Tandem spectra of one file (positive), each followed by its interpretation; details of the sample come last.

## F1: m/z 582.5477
main peaks (over 25%): 264.2670 [C18H34N+]	564.5379
other peaks (up to 25%): 565.5427	265.2761	98.9827	252.2644	282.2851	303.2272	579.4249	546.5287
Identity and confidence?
Tentatively the lipid Cer 36:1;O3 (C36H71NO4, [M+H]+). A better scan would help confirm this. Retention 8.8 min.

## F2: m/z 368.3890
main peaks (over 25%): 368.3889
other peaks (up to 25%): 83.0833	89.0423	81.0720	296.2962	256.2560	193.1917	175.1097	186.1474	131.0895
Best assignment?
Tentative composition C24H50NO+. A better scan would help confirm this. Retention 8.9 min.

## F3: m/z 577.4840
main peaks (over 25%): 295.2263 [C18H31O3+]	277.2154 [C18H29O2+]	179.1422 [C12H19O+]
other peaks (up to 25%): 278.2184	296.2290	135.1157 [C10H15+]	279.2277	121.0993 [C9H13+]	137.1000	149.1321 [C11H17+]
What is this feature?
Ion formula C36H65O5+; adduct and structure open. A better scan would help confirm this. Retention 9.1 min.

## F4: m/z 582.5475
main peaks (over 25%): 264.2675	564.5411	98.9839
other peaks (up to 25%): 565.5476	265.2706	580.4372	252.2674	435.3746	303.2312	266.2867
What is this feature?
Likely the lipid Cer 36:1;O3 (C36H71NO4, [M+H]+). Retention 8.9 min.

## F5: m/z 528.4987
main peaks (over 25%): 528.4971 [C32H66NO4+ (precursor)]	510.4879 [C32H64NO3+ (H2O lost)]	511.4943	256.2639 [C16H34NO+]
other peaks (up to 25%): 257.2659	238.2531 [C16H32N+]	492.4771 [C32H62NO2+ (2 H2O lost)]	272.2517	512.4904	239.2526
What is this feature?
C32H66NO4+; most likely C32H65NO4 as [M+H]+. No structure assigned. Class: Sphingolipids. Retention 8.9 min.

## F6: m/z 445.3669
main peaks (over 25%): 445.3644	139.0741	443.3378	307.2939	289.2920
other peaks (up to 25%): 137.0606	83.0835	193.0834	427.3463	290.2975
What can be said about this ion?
Tentative composition C29H49O3+. A better scan would help confirm this. Retention 9.0 min.

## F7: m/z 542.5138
main peaks (over 25%): 542.5155 [C33H68NO4+ (precursor)]	524.5068	270.2783 [C17H36NO+]	252.2656 [C17H34N+]
other peaks (up to 25%): 165.0899 [C10H13O2+]	506.4876 [C33H64NO2+ (2 H2O lost)]	525.5031	539.3916	111.0674	540.5445
Annotation?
Ion formula C33H68NO4+; adduct and structure open. Retention 9.0 min.

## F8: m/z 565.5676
main peaks (over 25%): 282.2789 [C18H36NO+]	310.3099 [C20H40NO+]	565.5679 [C36H73N2O2+ (precursor)]
other peaks (up to 25%): 283.2817	281.2955 [C18H37N2+]	327.3373 [C20H43N2O+]	280.2366	311.3145	299.3130	309.3230 [C20H41N2+]
What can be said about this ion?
[M+H]+ of C36H72N2O2; a weak lead is N-[2-(hexadecanoylamino)ethyl]octadecanamide, CCCCCCCCCCCCCCCCCC(=O)NCCNC(=O)CCCCCCCCCCCCCCC or something close to it. Retention 9.1 min.
Candidates for C36H72N2O2 [M+H]+, with the chance of each: N-[2-(hexadecanoylamino)ethyl]octadecanamide, CCCCCCCCCCCCCCCCCC(=O)NCCNC(=O)CCCCCCCCCCCCCCC 70%; not listed 30%

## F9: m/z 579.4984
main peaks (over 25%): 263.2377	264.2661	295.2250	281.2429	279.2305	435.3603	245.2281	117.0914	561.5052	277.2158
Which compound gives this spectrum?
Tentative composition C36H67O5+. Much of the strong signal is not assigned to this ion. Retention 9.0 min.

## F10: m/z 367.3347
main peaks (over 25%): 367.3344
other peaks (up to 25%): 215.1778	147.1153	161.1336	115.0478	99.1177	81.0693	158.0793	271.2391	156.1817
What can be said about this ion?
Tentative composition C27H43+. A better scan would help confirm this. Retention 8.8 min.

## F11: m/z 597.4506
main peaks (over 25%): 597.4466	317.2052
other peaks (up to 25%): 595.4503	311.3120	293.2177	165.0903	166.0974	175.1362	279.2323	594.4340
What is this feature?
Tentative composition C36H62NaO5+. Another ion of the same compound would help confirm this. Retention 8.8 min.

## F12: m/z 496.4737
main peaks (over 25%): 236.2365 [C16H30N+]	98.9832	478.4586 [C31H60NO2+ (H2O lost)]	494.5670
other peaks (up to 25%): 435.3583	267.1717	479.4677	254.2452 [C16H32NO+]	237.2405	224.2363 [C15H30N+]
Identity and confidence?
Tentatively the lipid Cer 31:1;O2 (C31H61NO3, [M+H]+). Retention 9.0 min.

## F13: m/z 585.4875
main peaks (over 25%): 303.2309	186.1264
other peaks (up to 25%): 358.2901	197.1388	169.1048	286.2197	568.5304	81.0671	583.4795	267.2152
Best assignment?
Tentative composition C38H65O4+. Retention 8.9 min.

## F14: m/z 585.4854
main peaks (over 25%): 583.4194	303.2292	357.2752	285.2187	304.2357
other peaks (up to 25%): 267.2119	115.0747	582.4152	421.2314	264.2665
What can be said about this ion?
Tentative composition C38H65O4+. Retention 8.9 min.

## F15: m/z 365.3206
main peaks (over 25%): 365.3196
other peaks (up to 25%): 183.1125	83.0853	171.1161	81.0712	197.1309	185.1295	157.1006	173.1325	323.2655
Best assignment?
Tentative composition C27H41+. A better scan would help confirm this. Retention 9.0 min.

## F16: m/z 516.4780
main peaks (over 25%): 236.2359 [C16H30N+]	516.4760 [C34H62NO2+ (precursor)]	237.2404
other peaks (up to 25%): 254.2489	98.9823	84.0427 [C4H6NO+]	267.1687	514.4419	165.0895 [C10H13O2+]	224.2387
Annotation?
Tentative composition C34H62NO2+. Retention 9.0 min.

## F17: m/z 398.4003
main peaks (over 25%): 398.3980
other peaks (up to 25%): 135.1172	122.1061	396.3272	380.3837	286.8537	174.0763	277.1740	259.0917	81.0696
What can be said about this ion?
Tentative composition C25H52NO2+. A better scan would help confirm this. Retention 8.9 min.

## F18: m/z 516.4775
main peaks (over 25%): 236.2369 [C16H30N+]	516.4773 [C34H62NO2+ (precursor)]
other peaks (up to 25%): 237.2392	254.2469 [C16H32NO+]	499.4668	264.2670 [C18H34N+]	224.2374 [C15H30N+]	498.4610 [C34H60NO+ (H2O lost)]	219.2110	236.2065
Which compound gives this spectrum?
C34H62NO2+; most likely C34H61NO2 as [M+H]+. No structure assigned. Retention 9.0 min.

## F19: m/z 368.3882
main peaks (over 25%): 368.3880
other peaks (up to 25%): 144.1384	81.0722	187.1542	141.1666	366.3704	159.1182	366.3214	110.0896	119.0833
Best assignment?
[M]+ of C24H50NO; a weak lead is cethexonium, CCCCCCCCCCCCCCCC[N+](C)(C)C1CCCCC1O or something close to it. Retention 8.9 min.

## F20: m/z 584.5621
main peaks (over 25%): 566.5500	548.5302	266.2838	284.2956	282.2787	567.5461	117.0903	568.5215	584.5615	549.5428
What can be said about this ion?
C36H74NO4+; most likely C36H73NO4 as [M+H]+. No structure assigned. Retention 9.0 min.

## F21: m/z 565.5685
main peaks (over 25%): 279.2314 [C18H31O2+]	282.2790 [C18H36NO+]	280.2342	565.5676 [C36H73N2O2+ (precursor)]	310.3101 [C20H40NO+]
other peaks (up to 25%): 281.2381	309.3244 [C20H41N2+]	563.3803	327.3396	95.0842 [C7H11+]
Best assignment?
[M+H]+ of C36H72N2O2; a weak lead is N-[2-(hexadecanoylamino)ethyl]octadecanamide, CCCCCCCCCCCCCCCCCC(=O)NCCNC(=O)CCCCCCCCCCCCCCC or something close to it. A better scan would help confirm this. Retention 9.0 min.
Candidates for C36H72N2O2 [M+H]+, with the chance of each: N-[2-(hexadecanoylamino)ethyl]octadecanamide, CCCCCCCCCCCCCCCCCC(=O)NCCNC(=O)CCCCCCCCCCCCCCC 69%; not listed 31%

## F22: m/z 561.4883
main peaks (over 25%): 279.2310 [C18H31O2+]
other peaks (up to 25%): 280.2343	124.0856	95.0838 [C7H11+]	126.0644	109.0998
Best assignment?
Tentative composition C36H65O4+. Retention 8.9 min.

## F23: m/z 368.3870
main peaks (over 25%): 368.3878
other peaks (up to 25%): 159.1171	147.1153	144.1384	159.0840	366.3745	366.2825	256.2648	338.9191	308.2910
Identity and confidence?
Tentative composition C24H50NO+. A better scan would help confirm this. Retention 8.9 min.

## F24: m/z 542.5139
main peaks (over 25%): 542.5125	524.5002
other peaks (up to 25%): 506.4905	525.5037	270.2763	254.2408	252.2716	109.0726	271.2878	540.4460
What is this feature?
C33H68NO4+; most likely C33H67NO4 as [M+H]+. No structure assigned. Retention 9.0 min.

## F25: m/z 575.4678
main peaks (over 25%): 295.2257 [C18H31O3+]	277.2166 [C18H29O2+]
other peaks (up to 25%): 278.2172	179.1426 [C12H19O+]	263.2348 [C18H31O+]	296.2299	245.2259 [C18H29+]	151.1105 [C10H15O+]	575.4646 [C36H63O5+ (precursor)]	281.2476 [C18H33O2+]
What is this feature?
Tentative composition C36H63O5+. Retention 8.8 min.

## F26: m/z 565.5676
main peaks (over 25%): 310.3107 [C20H40NO+]	282.2786 [C18H36NO+]	565.5648 [C36H73N2O2+ (precursor)]	280.2361	311.3136	279.2273
other peaks (up to 25%): 327.3398	309.3244 [C20H41N2+]	123.1147	95.0835
What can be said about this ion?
[M+H]+ of C36H72N2O2; a weak lead is N-[2-(hexadecanoylamino)ethyl]octadecanamide, CCCCCCCCCCCCCCCCCC(=O)NCCNC(=O)CCCCCCCCCCCCCCC or something close to it. A better scan would help confirm this. Retention 9.0 min.
Candidates for C36H72N2O2 [M+H]+, with the chance of each: N-[2-(hexadecanoylamino)ethyl]octadecanamide, CCCCCCCCCCCCCCCCCC(=O)NCCNC(=O)CCCCCCCCCCCCCCC 69%; not listed 31%

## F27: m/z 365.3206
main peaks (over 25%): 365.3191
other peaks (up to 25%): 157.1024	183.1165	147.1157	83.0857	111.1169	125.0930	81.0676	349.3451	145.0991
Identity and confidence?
Tentative composition C27H41+. A better scan would help confirm this. Retention 9.0 min.

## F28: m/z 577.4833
main peaks (over 25%): 295.2256 [C18H31O3+]	277.2154 [C18H29O2+]	179.1424 [C12H19O+]
other peaks (up to 25%): 296.2296	278.2190	135.1159 [C10H15+]	151.1113	161.1313	180.1471	121.0995
What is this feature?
Ion formula C36H65O5+; adduct and structure open. A better scan would help confirm this. Retention 9.1 min.

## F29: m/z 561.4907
main peaks (over 25%): 279.2307 [C18H31O2+]	124.0862
other peaks (up to 25%): 280.2336	125.0917	95.0844 [C7H11+]	559.3761	277.2148 [C18H29O2+]	126.0651	559.4747	123.1143
Best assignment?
Tentative composition C36H65O4+. Retention 8.9 min.

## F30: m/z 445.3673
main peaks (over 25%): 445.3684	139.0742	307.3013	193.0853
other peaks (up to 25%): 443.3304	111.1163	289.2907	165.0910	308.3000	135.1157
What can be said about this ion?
Tentative composition C29H49O3+. A better scan would help confirm this. Retention 9.0 min.

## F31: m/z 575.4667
main peaks (over 25%): 295.2251 [C18H31O3+]	277.2148 [C18H29O2+]
other peaks (up to 25%): 296.2284	263.2362 [C18H31O+]	278.2222	575.4672 [C36H63O5+ (precursor)]	111.1157 [C8H15+]	293.2094 [C18H29O3+]	245.2265 [C18H29+]	281.2423
Which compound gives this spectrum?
Tentative composition C36H63O5+. Retention 8.8 min.

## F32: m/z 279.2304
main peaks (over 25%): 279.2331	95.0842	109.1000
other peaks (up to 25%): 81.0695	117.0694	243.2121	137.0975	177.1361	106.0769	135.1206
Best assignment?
Candidate ion formulas, none certain: C18H31O2+ (51% of fragment height). Assuming C18H31O2+: fragment formulas: 117.0694 C9H9+, 109.1000 C8H13+, 95.0842 C7H11+, 81.0695 C6H9+. Retention 9.0 min.

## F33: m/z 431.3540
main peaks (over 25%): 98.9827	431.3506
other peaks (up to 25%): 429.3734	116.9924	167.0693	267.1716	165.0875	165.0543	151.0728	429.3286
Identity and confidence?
Tentative composition C28H47O3+. A better scan would help confirm this. Much of the strong signal is not assigned to this ion. Retention 9.1 min.

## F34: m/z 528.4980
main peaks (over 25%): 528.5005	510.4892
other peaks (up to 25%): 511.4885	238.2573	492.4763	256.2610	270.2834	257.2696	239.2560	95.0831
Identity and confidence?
Neutral losses: 2 H2O to 492.4763. Retention 8.9 min.

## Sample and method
Species: Homo sapiens
MS platform: maXis
Study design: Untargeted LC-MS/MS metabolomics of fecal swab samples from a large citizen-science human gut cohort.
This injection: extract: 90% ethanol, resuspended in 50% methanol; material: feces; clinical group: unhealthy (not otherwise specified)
Project: AmericanGut3K dataset
